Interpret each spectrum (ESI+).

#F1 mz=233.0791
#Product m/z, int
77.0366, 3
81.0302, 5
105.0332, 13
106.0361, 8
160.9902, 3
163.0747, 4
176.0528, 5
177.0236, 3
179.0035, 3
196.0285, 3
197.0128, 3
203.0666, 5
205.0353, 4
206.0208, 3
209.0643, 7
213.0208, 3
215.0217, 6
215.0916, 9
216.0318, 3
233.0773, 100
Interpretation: Ion formula probably C11H14NaO4+. This scan alone may not settle the call. Observed at 31 s.

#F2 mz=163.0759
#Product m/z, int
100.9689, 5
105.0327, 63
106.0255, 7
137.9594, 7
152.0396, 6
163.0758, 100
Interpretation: Ion formula probably C10H11O2+. Estimated probability 0.64. Observed at 32 s.
Chance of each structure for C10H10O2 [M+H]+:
Allyl benzoate, C=CCOC(=O)c1ccccc1 (0.35)
Benzoylacetone, CC(=O)CC(=O)c1ccccc1 (0.03)
none of these (0.62)
Fragment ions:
163.0758: C10H11O2+ (precursor)
105.0327: C7H5O+

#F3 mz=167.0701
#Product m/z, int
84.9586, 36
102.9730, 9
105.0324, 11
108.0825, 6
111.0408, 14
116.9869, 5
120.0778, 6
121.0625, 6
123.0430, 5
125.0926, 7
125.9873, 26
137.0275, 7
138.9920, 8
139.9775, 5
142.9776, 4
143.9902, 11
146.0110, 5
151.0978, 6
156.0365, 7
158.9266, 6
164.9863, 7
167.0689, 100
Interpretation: Ion formula probably C9H11O3+. Observed at 37 s.

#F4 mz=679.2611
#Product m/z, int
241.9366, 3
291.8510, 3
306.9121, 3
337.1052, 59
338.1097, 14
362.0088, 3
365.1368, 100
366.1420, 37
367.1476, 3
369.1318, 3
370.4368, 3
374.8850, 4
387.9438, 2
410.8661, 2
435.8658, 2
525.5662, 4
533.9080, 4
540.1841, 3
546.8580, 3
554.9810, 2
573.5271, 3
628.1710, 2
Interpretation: Candidate ion formulas, none certain: C34H47O10S2+ 0.09. Observed at 39 s.

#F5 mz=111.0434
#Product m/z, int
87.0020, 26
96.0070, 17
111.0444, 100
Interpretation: Ion formula probably C6H7O2+. This scan alone may not settle the call. Observed at 40 s.

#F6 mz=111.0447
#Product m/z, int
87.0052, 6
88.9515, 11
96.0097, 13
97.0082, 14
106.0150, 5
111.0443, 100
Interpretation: Ion formula probably C6H7O2+. This scan alone may not settle the call. Observed at 42 s.

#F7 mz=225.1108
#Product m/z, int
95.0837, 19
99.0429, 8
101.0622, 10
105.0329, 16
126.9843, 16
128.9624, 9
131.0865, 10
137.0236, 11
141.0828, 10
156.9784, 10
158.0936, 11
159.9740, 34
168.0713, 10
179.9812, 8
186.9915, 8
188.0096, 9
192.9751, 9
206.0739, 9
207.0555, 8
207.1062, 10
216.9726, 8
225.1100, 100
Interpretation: Unassigned. Observed at 45 s.

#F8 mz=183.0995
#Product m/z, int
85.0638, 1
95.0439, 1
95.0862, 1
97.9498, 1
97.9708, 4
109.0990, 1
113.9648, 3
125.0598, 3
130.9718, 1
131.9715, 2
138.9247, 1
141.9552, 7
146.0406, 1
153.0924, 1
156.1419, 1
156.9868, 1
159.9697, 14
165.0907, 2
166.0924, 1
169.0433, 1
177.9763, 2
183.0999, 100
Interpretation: Likely inorganic or metal-containing ion. This scan alone may not settle the call. Estimated probability 0.68. Observed at 51 s.

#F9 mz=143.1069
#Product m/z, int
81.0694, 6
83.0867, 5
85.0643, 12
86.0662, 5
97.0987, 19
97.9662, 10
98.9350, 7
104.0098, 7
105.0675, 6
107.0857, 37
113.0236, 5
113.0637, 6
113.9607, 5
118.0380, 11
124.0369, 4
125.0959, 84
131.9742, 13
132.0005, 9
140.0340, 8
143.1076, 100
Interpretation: Likely formula C8H14O2 ([M+H]+, ion C8H15O2+). This scan alone may not settle the call. Estimated probability 0.74. Observed at 51 s.
Fragment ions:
143.1076: C8H15O2+ (precursor)
125.0959: C8H13O+
107.0857: C8H11+
85.0643: C5H9O+
81.0694: C6H9+

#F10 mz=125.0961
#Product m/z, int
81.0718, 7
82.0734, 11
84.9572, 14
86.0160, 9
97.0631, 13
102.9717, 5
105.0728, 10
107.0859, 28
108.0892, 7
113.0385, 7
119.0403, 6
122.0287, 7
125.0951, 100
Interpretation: Ion formula C8H13O+; adduct and structure open. Observed at 54 s.

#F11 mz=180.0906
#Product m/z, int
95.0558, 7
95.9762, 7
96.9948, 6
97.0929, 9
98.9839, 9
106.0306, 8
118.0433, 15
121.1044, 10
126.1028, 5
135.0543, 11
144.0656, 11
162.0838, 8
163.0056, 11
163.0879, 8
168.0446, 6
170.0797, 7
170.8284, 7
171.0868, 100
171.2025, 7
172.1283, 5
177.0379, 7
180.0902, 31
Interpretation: Unknown. Observed at 55 s.

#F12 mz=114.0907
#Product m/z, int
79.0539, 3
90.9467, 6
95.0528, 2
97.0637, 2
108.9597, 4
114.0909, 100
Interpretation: Ion formula C6H12NO+; adduct and structure open. This scan alone may not settle the call. Observed at 56 s.

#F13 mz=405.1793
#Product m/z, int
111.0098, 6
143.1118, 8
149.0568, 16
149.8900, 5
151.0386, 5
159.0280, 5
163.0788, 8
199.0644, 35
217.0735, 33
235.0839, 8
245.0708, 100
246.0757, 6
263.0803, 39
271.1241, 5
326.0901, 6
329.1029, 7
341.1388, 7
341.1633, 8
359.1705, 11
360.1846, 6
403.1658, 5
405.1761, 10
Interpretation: Ion formula probably C24H25N2O4+. This scan alone may not settle the call. Estimated probability 0.70. Observed at 57 s.
Fragment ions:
405.1761: C24H25N2O4+ (precursor)
341.1633: C23H21N2O+
271.1241: C19H15N2+
263.0803: C16H11N2O2+
245.0708: C16H9N2O+
217.0735: C12H11NO3+•
151.0386: C8H7O3+

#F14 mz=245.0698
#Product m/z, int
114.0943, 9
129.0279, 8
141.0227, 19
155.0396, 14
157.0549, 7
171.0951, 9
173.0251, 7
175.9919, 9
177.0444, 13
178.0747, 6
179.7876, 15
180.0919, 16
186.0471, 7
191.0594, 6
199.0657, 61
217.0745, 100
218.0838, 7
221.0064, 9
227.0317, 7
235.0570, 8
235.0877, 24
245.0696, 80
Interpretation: Likely metal adduct ion. This scan alone may not settle the call. Estimated probability 0.83. Observed at 59 s.

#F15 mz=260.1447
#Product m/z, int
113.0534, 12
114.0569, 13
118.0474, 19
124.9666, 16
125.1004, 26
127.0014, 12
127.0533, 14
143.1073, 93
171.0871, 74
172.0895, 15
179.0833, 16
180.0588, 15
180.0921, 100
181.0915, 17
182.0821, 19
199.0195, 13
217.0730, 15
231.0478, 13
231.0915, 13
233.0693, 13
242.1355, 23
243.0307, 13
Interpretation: Small ions: 171.0871 C6H11N4O2+, 143.1073 C8H15O2+, 127.0533 C10H7+. Observed at 60 s.

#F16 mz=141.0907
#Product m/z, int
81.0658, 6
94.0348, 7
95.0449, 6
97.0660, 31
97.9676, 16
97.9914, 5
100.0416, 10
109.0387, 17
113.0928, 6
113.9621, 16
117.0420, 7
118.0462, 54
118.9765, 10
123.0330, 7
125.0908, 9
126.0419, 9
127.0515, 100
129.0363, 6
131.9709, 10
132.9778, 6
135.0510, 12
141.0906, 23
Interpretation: Ion formula C8H13O2+; adduct and structure open. This scan alone may not settle the call. Much of the strong signal is not assigned to this ion. Observed at 62 s.

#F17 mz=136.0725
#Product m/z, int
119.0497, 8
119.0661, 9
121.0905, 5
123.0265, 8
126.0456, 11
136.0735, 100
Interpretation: Ion formula probably C6H11NNaO+. This scan alone may not settle the call. Observed at 64 s.

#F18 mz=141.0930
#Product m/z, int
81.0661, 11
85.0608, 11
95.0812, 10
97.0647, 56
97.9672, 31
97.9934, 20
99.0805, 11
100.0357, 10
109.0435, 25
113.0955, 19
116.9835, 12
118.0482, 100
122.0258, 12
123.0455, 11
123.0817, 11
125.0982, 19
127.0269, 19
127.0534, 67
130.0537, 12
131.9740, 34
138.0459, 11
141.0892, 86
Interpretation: Neutral losses: H2O to 123.0817. Small ions: 99.0805 C6H11O+. Observed at 64 s.

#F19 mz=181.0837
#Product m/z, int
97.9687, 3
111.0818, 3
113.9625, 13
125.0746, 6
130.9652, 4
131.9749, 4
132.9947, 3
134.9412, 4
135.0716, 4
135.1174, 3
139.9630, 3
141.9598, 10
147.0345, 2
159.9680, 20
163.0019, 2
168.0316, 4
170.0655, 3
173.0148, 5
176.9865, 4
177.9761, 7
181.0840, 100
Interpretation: Likely inorganic or metal-containing ion. This scan alone may not settle the call. Estimated probability 0.78. Observed at 64 s.

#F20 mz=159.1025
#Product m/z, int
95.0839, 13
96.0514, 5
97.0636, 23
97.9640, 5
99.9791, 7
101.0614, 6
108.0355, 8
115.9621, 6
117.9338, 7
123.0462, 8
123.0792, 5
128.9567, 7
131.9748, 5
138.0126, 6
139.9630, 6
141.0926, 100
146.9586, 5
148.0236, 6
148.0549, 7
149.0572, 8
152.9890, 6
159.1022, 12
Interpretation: Ion formula C8H15O3+; adduct and structure open. This scan alone may not settle the call. Observed at 68 s.

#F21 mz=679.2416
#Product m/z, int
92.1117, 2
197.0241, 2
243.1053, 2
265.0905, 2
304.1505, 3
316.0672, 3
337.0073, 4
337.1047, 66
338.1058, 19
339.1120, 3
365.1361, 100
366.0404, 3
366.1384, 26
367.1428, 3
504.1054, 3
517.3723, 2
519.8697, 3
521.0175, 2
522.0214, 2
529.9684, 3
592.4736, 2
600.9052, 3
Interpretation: Ion formula probably C35H35N8O5S+. This scan alone may not settle the call. Estimated probability 0.61. Observed at 68 s.
Chance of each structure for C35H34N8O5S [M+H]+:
[C-]#[N+]C(=Cc1cc2c(s1)-c1ccc(N(C)CCOC(=O)NCc3ccc(COc4nc(N)nc5nc[nH]c45)cc3)cc1C2(C)C)C(=O)OC (0.09)
COC(=O)C(C#N)=Cc1cc2c(s1)-c1ccc(N(C)CCOC(=O)NCc3ccc(COc4nc(N)nc5nc[nH]c45)cc3)cc1C2(C)C (0.04)
none of these (0.87)

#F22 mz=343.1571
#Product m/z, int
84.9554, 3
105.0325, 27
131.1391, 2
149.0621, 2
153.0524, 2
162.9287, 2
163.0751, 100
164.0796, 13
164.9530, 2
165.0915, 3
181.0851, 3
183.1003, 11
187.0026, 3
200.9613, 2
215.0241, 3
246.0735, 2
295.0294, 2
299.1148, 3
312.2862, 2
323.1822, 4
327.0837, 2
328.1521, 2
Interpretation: Candidate ion formulas, none certain: C17H27O5S+ 0.23. Observed at 70 s.

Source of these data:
Source: Homo sapiens
Mass spectrometer: maXis
Study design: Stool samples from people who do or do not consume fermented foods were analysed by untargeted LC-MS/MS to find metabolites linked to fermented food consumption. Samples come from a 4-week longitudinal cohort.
Material: feces
Dataset: Danone fermentation study
